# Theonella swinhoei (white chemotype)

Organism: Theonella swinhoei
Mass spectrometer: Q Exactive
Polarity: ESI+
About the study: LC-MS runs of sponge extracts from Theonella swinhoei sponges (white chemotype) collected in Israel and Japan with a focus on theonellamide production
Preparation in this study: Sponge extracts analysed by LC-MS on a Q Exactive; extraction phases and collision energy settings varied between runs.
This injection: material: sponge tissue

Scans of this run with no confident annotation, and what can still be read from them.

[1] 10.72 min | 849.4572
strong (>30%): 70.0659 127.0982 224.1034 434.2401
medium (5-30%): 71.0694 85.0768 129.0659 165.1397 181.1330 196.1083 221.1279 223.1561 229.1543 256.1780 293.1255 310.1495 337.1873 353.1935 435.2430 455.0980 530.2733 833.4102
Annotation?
By mass alone: 165.1397 C10H17N2+, 129.0659 C5H9N2O2+, 127.0982 C5H11N4+, 85.0768 C4H9N2+, 70.0659 C4H8N+. Commonly read as 70.0659 (proline immonium), though other structures fit. No formula scored well. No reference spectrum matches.

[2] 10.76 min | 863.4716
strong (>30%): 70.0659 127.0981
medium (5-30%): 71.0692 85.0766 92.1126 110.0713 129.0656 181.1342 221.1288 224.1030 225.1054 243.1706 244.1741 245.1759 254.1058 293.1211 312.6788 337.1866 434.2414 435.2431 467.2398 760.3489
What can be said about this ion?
By mass alone: 127.0981 C5H11N4+, 110.0713 C5H8N3+, 85.0766 C4H9N2+, 70.0659 C4H8N+. Commonly read as 70.0659 (proline immonium), though other structures fit. No formula scored well. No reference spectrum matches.

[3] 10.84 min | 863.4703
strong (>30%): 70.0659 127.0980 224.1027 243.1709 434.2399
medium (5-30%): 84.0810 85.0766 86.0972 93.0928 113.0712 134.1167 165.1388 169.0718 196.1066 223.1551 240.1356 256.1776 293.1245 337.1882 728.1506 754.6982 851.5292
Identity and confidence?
By mass alone: 165.1388 C10H17N2+, 127.0980 C5H11N4+, 113.0712 C5H9N2O+, 86.0972 C5H12N+, 85.0766 C4H9N2+, 84.0810 C5H10N+, 70.0659 C4H8N+. Commonly read as 70.0659 (proline immonium), though other structures fit. No formula scored well. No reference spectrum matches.

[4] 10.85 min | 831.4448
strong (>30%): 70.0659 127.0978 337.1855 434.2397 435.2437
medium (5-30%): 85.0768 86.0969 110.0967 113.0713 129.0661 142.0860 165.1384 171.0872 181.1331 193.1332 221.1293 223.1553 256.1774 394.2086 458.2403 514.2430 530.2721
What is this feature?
By mass alone: 129.0661 C5H9N2O2+, 127.0978 C5H11N4+, 113.0713 C5H9N2O+, 110.0967 C7H12N+, 86.0969 C5H12N+, 85.0768 C4H9N2+, 70.0659 C4H8N+. Commonly read as 70.0659 (proline immonium), though other structures fit. No formula scored well. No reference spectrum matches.

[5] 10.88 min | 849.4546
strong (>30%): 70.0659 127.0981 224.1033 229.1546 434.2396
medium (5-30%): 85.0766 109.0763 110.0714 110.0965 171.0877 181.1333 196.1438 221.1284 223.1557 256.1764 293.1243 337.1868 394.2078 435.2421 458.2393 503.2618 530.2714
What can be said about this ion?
By mass alone: 171.0877 C6H11N4O2+, 127.0981 C5H11N4+, 110.0965 C7H12N+, 110.0714 C5H8N3+, 109.0763 C6H9N2+, 85.0766 C4H9N2+, 70.0659 C4H8N+. Commonly read as 70.0659 (proline immonium), though other structures fit. No formula scored well. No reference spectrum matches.

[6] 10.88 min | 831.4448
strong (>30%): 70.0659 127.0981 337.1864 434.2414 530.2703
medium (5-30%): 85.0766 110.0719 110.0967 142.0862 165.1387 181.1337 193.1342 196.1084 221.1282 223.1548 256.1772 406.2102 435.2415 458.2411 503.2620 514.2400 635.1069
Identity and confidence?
By mass alone: 165.1387 C10H17N2+, 127.0981 C5H11N4+, 110.0967 C7H12N+, 110.0719 C5H8N3+, 85.0766 C4H9N2+, 70.0659 C4H8N+. Commonly read as 70.0659 (proline immonium), though other structures fit. No formula scored well. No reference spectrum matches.

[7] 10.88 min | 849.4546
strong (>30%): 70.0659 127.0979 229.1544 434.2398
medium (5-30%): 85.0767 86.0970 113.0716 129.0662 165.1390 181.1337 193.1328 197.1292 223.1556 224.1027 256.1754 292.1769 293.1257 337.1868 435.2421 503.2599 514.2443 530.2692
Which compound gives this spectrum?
By mass alone: 165.1390 C10H17N2+, 129.0662 C5H9N2O2+, 127.0979 C5H11N4+, 113.0716 C5H9N2O+, 86.0970 C5H12N+, 85.0767 C4H9N2+, 70.0659 C4H8N+. Commonly read as 70.0659 (proline immonium), though other structures fit. No formula scored well. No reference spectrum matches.

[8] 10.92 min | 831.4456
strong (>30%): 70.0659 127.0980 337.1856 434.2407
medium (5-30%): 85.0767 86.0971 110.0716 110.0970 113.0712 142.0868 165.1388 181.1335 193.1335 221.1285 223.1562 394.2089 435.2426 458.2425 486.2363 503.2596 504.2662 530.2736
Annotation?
By mass alone: 165.1388 C10H17N2+, 142.0868 C7H12NO2+, 127.0980 C5H11N4+, 113.0712 C5H9N2O+, 110.0970 C7H12N+, 110.0716 C5H8N3+, 86.0971 C5H12N+, 85.0767 C4H9N2+, 70.0659 C4H8N+. Commonly read as 70.0659 (proline immonium), though other structures fit. No formula scored well. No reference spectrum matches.

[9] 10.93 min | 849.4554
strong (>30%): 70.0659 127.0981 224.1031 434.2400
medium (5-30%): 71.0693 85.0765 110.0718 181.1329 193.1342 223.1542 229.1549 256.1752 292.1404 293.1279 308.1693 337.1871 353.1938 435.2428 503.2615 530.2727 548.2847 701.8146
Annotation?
By mass alone: 127.0981 C5H11N4+, 110.0718 C5H8N3+, 85.0765 C4H9N2+, 70.0659 C4H8N+. Commonly read as 70.0659 (proline immonium), though other structures fit. No formula scored well. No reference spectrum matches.

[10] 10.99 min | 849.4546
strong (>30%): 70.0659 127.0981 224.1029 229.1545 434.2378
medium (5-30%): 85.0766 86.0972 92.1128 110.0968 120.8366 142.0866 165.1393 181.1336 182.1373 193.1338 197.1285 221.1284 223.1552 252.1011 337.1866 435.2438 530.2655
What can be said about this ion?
By mass alone: 165.1393 C10H17N2+, 142.0866 C7H12NO2+, 127.0981 C5H11N4+, 110.0968 C7H12N+, 86.0972 C5H12N+, 85.0766 C4H9N2+, 70.0659 C4H8N+. Commonly read as 70.0659 (proline immonium), though other structures fit. No formula scored well. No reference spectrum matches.

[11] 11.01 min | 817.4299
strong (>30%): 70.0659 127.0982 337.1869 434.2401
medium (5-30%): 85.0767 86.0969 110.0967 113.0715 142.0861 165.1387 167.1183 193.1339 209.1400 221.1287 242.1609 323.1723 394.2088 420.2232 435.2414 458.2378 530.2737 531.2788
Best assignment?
By mass alone: 165.1387 C10H17N2+, 127.0982 C5H11N4+, 113.0715 C5H9N2O+, 110.0967 C7H12N+, 86.0969 C5H12N+, 85.0767 C4H9N2+, 70.0659 C4H8N+. Commonly read as 70.0659 (proline immonium), though other structures fit. No formula scored well. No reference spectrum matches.

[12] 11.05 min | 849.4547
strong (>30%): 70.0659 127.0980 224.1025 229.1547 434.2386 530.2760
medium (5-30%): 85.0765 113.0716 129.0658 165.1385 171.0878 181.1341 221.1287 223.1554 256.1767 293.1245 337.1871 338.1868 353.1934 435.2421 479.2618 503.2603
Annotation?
By mass alone: 171.0878 C6H11N4O2+, 129.0658 C5H9N2O2+, 127.0980 C5H11N4+, 113.0716 C5H9N2O+, 85.0765 C4H9N2+, 70.0659 C4H8N+. Commonly read as 70.0659 (proline immonium), though other structures fit. No formula scored well. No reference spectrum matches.

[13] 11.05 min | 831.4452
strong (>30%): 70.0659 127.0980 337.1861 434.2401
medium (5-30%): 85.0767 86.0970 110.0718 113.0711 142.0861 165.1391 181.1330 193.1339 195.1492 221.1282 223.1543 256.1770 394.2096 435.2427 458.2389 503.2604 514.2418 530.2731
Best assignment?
By mass alone: 165.1391 C10H17N2+, 127.0980 C5H11N4+, 113.0711 C5H9N2O+, 110.0718 C5H8N3+, 86.0970 C5H12N+, 85.0767 C4H9N2+, 70.0659 C4H8N+. Commonly read as 70.0659 (proline immonium), though other structures fit. No formula scored well. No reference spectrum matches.

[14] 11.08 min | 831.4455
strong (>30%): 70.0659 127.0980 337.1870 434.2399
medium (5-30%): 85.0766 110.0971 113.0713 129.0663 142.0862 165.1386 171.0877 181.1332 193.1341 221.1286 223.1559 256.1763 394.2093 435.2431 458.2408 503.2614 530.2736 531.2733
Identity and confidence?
By mass alone: 171.0877 C6H11N4O2+, 165.1386 C10H17N2+, 129.0663 C5H9N2O2+, 127.0980 C5H11N4+, 113.0713 C5H9N2O+, 110.0971 C7H12N+, 85.0766 C4H9N2+, 70.0659 C4H8N+. Commonly read as 70.0659 (proline immonium), though other structures fit. No formula scored well. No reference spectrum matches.

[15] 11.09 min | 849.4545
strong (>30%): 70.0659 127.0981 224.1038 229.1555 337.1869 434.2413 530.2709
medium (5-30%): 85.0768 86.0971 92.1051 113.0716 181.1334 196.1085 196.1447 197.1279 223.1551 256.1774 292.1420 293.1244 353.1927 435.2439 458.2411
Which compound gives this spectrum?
By mass alone: 127.0981 C5H11N4+, 113.0716 C5H9N2O+, 86.0971 C5H12N+, 85.0768 C4H9N2+, 70.0659 C4H8N+. Commonly read as 70.0659 (proline immonium), though other structures fit. No formula scored well. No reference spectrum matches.

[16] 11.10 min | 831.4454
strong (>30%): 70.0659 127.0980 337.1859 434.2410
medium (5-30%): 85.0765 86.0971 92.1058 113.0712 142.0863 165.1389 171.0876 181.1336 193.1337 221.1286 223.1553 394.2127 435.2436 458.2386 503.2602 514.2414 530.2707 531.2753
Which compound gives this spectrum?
By mass alone: 171.0876 C6H11N4O2+, 165.1389 C10H17N2+, 127.0980 C5H11N4+, 113.0712 C5H9N2O+, 86.0971 C5H12N+, 85.0765 C4H9N2+, 70.0659 C4H8N+. Commonly read as 70.0659 (proline immonium), though other structures fit. No formula scored well. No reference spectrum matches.

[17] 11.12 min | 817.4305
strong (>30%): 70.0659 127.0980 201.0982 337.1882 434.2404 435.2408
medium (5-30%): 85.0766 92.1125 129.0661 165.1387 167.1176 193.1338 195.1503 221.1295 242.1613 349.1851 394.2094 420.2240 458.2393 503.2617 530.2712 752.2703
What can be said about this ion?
By mass alone: 165.1387 C10H17N2+, 129.0661 C5H9N2O2+, 127.0980 C5H11N4+, 85.0766 C4H9N2+, 70.0659 C4H8N+. Commonly read as 70.0659 (proline immonium), though other structures fit. No formula scored well. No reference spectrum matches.

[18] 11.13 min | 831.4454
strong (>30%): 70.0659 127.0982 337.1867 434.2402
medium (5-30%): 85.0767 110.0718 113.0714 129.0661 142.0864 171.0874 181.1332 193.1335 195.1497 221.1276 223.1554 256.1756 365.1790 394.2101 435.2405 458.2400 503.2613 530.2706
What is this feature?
By mass alone: 129.0661 C5H9N2O2+, 127.0982 C5H11N4+, 113.0714 C5H9N2O+, 110.0718 C5H8N3+, 85.0767 C4H9N2+, 70.0659 C4H8N+. Commonly read as 70.0659 (proline immonium), though other structures fit. No formula scored well. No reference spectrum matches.

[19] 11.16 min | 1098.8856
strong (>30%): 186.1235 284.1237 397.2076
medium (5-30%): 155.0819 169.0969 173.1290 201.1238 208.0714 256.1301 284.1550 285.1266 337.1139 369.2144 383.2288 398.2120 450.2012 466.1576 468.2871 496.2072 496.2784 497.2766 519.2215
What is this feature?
By mass alone: 173.1290 C8H17N2O2+, 155.0819 C7H11N2O2+. No formula scored well. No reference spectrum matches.

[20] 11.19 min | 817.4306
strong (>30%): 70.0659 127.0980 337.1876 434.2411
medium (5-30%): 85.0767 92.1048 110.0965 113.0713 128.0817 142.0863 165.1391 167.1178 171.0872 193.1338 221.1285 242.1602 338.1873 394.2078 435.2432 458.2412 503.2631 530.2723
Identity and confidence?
By mass alone: 165.1391 C10H17N2+, 128.0817 C5H10N3O+, 127.0980 C5H11N4+, 113.0713 C5H9N2O+, 110.0965 C7H12N+, 85.0767 C4H9N2+, 70.0659 C4H8N+. Commonly read as 70.0659 (proline immonium), though other structures fit. No formula scored well. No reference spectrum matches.

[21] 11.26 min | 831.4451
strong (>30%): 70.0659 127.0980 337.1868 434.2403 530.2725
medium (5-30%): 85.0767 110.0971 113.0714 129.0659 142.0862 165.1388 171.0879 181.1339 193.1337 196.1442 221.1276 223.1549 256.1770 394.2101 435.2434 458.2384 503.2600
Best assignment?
By mass alone: 171.0879 C6H11N4O2+, 165.1388 C10H17N2+, 129.0659 C5H9N2O2+, 127.0980 C5H11N4+, 113.0714 C5H9N2O+, 110.0971 C7H12N+, 85.0767 C4H9N2+, 70.0659 C4H8N+. Commonly read as 70.0659 (proline immonium), though other structures fit. No formula scored well. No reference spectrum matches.

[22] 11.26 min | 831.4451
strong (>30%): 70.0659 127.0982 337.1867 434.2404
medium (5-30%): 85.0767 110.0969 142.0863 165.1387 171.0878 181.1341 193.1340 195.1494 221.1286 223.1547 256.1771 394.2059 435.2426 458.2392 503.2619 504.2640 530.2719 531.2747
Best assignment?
By mass alone: 171.0878 C6H11N4O2+, 165.1387 C10H17N2+, 127.0982 C5H11N4+, 110.0969 C7H12N+, 85.0767 C4H9N2+, 70.0659 C4H8N+. Commonly read as 70.0659 (proline immonium), though other structures fit. No formula scored well. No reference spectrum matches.
